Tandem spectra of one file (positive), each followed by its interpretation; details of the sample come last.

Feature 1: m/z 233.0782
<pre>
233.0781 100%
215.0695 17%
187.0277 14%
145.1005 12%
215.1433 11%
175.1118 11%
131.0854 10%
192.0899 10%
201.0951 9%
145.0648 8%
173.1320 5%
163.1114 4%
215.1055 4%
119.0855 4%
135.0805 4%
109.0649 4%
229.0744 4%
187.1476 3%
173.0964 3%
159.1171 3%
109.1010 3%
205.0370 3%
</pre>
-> Low-mass fragments fit 145.1005 C11H13+, 135.0805 C9H11O+, 131.0854 C10H11+, 119.0855 C9H11+, 109.1010 C8H13+, 109.0649 C7H9O+. Retention time: 187 s.

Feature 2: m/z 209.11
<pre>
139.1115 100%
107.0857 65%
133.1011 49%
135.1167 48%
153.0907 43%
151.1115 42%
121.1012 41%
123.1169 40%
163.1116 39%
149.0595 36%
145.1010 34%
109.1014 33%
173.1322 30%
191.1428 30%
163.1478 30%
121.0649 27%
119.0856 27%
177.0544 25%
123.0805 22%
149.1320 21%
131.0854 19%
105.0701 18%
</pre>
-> Low-mass fragments fit 173.1322 C13H17+, 149.1320 C11H17+, 145.1010 C11H13+, 135.1167 C10H15+, 133.1011 C10H13+, 131.0854 C10H11+, 123.1169 C9H15+, 119.0856 C9H11+, 109.1014 C8H13+, 107.0857 C8H11+, 105.0701 C8H9+. Retention time: 187 s.

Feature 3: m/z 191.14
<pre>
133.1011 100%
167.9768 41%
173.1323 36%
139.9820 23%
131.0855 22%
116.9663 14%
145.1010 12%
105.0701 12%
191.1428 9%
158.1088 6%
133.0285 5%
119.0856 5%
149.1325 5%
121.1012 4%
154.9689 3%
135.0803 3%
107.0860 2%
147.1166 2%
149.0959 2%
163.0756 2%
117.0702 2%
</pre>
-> Low-mass fragments fit 149.1325 C11H17+, 145.1010 C11H13+, 133.1011 C10H13+, 131.0855 C10H11+, 119.0856 C9H11+. Retention time: 187 s.

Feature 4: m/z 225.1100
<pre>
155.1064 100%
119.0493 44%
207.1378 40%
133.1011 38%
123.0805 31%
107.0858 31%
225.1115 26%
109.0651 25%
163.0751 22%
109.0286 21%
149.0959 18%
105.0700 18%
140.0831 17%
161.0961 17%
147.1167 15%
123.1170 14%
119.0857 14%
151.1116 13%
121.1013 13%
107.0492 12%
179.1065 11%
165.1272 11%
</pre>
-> Low-mass fragments fit 165.1272 C11H17O+, 155.1064 C9H15O2+, 123.1170 C9H15+. Retention time: 188 s.

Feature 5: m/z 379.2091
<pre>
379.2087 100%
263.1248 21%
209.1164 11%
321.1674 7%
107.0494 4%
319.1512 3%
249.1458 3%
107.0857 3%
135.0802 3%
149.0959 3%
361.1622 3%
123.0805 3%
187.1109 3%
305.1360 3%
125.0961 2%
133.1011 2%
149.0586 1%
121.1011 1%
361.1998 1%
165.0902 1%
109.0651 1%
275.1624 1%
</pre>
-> Low-mass fragments fit 149.0959 C10H13O+, 135.0802 C9H11O+, 133.1011 C10H13+, 125.0961 C8H13O+, 123.0805 C8H11O+, 109.0651 C7H9O+, 107.0857 C8H11+, 107.0494 C7H7O+. Retention time: 188 s.

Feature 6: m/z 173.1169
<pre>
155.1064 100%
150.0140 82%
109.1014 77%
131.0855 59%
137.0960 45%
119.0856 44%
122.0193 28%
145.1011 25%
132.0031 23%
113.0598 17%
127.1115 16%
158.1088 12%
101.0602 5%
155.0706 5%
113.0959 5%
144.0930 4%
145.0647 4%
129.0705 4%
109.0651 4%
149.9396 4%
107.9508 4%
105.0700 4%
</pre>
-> Low-mass fragments fit 155.1064 C9H15O2+, 127.1115 C8H15O+, 113.0598 C6H9O2+, 109.1014 C8H13+, 101.0602 C5H9O2+. Retention time: 189 s.

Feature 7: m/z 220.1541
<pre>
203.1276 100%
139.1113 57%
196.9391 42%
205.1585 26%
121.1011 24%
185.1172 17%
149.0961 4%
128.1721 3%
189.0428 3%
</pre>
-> No annotation. Retention time: 190 s.

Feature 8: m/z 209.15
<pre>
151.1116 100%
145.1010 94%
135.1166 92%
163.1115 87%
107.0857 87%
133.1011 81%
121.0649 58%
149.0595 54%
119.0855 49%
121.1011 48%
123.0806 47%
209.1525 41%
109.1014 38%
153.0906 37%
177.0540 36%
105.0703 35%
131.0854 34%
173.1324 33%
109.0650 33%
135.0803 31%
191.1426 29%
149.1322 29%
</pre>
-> Unknown. Retention time: 191 s.

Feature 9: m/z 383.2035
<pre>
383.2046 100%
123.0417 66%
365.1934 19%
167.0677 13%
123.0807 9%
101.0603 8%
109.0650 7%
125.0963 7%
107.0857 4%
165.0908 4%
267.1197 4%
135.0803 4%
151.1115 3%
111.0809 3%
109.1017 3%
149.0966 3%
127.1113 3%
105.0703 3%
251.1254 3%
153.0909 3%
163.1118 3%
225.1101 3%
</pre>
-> Low-mass fragments fit 151.1115 C10H15O+, 135.0803 C9H11O+, 125.0963 C8H13O+, 123.0807 C8H11O+, 111.0809 C7H11O+, 109.1017 C8H13+, 109.0650 C7H9O+, 107.0857 C8H11+, 101.0603 C5H9O2+. Retention time: 193 s.

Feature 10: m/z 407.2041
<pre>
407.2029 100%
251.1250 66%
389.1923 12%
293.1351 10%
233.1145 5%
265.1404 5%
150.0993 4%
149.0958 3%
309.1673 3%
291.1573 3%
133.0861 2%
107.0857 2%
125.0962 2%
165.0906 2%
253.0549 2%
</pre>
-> Low-mass fragments fit 149.0958 C10H13O+. Retention time: 194 s.

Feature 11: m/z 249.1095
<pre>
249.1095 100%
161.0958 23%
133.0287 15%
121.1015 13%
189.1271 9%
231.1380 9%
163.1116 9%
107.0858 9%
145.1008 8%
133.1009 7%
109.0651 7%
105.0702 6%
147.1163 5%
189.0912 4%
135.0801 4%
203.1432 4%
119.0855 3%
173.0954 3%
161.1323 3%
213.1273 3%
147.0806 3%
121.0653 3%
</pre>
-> Low-mass fragments fit 163.1116 C11H15O+, 147.1163 C11H15+, 133.1009 C10H13+, 121.0653 C8H9O+, 119.0855 C9H11+, 109.0651 C7H9O+, 107.0858 C8H11+, 105.0702 C8H9+. Retention time: 194 s.

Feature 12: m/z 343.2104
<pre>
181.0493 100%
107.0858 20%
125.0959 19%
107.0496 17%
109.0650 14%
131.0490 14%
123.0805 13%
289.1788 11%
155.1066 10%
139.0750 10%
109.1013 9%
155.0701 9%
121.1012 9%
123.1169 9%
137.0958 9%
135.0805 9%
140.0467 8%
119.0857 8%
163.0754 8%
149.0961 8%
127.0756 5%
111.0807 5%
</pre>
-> Low-mass fragments fit 155.1066 C9H15O2+, 155.0701 C8H11O3+, 149.0961 C10H13O+, 137.0958 C9H13O+, 135.0805 C9H11O+, 125.0959 C8H13O+, 123.1169 C9H15+, 123.0805 C8H11O+, 119.0857 C9H11+, 109.1013 C8H13+, 109.0650 C7H9O+, 107.0858 C8H11+, 107.0496 C7H7O+. Retention time: 196 s.

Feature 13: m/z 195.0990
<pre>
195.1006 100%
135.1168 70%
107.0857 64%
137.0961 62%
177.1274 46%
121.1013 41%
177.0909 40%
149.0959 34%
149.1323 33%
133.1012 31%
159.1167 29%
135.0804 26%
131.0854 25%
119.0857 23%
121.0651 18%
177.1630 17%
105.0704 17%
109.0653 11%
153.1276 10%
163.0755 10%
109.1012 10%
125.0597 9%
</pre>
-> Low-mass fragments fit 125.0597 C7H9O2+, 121.0651 C8H9O+, 109.1012 C8H13+. Retention time: 196 s.

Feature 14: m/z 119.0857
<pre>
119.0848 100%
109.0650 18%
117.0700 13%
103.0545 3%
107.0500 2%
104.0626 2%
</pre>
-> Low-mass fragments fit 117.0700 C9H9+, 103.0545 C8H7+. Retention time: 196 s.

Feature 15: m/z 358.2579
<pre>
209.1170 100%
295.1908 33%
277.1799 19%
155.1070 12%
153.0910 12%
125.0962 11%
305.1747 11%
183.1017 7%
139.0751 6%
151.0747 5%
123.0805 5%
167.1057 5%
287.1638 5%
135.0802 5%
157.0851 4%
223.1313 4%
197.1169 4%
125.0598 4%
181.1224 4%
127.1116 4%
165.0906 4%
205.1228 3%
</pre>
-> Low-mass fragments fit 155.1070 C9H15O2+, 125.0962 C8H13O+. Retention time: 197 s.

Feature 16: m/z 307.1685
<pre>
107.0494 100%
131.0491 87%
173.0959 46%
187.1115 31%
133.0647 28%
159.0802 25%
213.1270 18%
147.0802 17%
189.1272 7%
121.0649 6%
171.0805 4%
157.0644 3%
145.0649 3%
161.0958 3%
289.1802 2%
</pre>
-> Low-mass fragments fit 121.0649 C8H9O+, 107.0494 C7H7O+. Retention time: 198 s.

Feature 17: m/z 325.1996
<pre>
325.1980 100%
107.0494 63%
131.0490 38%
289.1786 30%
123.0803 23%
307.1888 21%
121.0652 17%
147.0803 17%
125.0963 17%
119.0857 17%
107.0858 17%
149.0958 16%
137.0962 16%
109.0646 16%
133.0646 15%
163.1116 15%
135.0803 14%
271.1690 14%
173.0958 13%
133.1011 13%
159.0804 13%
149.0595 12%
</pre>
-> Low-mass fragments fit 163.1116 C11H15O+, 149.0958 C10H13O+, 137.0962 C9H13O+, 135.0803 C9H11O+, 133.1011 C10H13+, 125.0963 C8H13O+, 123.0803 C8H11O+, 121.0652 C8H9O+, 119.0857 C9H11+, 109.0646 C7H9O+, 107.0858 C8H11+, 107.0494 C7H7O+. Retention time: 200 s.

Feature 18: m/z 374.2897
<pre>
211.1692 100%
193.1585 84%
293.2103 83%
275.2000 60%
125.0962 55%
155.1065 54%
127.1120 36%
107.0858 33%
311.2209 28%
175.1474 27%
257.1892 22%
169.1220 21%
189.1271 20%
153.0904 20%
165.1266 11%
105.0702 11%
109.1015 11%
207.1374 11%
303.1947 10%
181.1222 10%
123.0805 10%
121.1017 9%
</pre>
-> Low-mass fragments fit 155.1065 C9H15O2+, 127.1120 C8H15O+, 125.0962 C8H13O+, 123.0805 C8H11O+, 109.1015 C8H13+, 107.0858 C8H11+, 105.0702 C8H9+. Retention time: 201 s.

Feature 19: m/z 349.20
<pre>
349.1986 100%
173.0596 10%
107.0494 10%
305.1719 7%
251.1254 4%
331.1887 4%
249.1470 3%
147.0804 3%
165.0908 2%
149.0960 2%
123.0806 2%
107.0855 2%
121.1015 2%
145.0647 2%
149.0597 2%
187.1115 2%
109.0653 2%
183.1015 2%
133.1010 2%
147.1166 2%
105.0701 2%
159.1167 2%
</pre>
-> Low-mass fragments fit 159.1167 C12H15+, 149.0960 C10H13O+, 147.1166 C11H15+, 133.1010 C10H13+, 123.0806 C8H11O+, 109.0653 C7H9O+, 107.0855 C8H11+, 107.0494 C7H7O+, 105.0701 C8H9+. Retention time: 201 s.

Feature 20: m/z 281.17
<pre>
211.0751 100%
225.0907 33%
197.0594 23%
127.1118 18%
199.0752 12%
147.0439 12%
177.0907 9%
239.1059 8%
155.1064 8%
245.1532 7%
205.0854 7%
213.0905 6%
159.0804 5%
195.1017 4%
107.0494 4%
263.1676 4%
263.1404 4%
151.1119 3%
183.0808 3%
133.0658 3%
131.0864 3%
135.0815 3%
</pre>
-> Low-mass fragments fit 127.1118 C8H15O+. Retention time: 201 s.

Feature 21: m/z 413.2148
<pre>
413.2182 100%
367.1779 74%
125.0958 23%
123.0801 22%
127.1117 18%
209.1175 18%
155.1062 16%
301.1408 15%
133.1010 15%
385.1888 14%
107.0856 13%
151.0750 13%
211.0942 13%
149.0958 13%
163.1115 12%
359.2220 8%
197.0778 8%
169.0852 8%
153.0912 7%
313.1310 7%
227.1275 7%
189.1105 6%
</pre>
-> Low-mass fragments fit 163.1115 C11H15O+, 153.0912 C9H13O2+, 149.0958 C10H13O+, 133.1010 C10H13+, 127.1117 C8H15O+, 125.0958 C8H13O+, 107.0856 C8H11+. Retention time: 203 s.

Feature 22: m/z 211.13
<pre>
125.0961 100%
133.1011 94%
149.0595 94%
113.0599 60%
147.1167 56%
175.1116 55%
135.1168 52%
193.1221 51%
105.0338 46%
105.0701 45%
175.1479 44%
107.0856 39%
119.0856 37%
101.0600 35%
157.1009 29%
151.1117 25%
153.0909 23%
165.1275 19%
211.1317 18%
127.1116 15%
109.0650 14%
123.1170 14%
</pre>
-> Low-mass fragments fit 127.1116 C8H15O+, 101.0600 C5H9O2+. Retention time: 203 s.

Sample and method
The study covers: Homo sapiens, Felis catus
Mass spectrometer: qExactive
Method: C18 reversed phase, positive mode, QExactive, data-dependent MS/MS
Extract: 70% methanol swab extract
Data set: Fermentation Festival Samples GNPS
Keywords: Fermentation
